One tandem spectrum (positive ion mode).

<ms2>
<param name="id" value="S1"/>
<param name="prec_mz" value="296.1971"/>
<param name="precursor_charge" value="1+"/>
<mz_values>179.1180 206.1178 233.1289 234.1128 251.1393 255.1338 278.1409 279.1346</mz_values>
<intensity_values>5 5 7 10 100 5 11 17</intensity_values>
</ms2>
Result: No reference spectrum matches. Formula candidates: C15H26N3O3+ (53% of fragment height). Losses from the precursor: C2H7N to 251.1393. Retention time: 3.5 min.

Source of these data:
Source given for the study: environmental samples
Acquired on: Q Exactive
Study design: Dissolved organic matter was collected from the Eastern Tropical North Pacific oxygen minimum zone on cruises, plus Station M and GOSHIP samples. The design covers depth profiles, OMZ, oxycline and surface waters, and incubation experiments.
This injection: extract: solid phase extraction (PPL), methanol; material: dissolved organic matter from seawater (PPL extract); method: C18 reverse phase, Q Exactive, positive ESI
Data set: Lab ETNP 2017 and 2018
Keywords: DOM, marine metabolomes
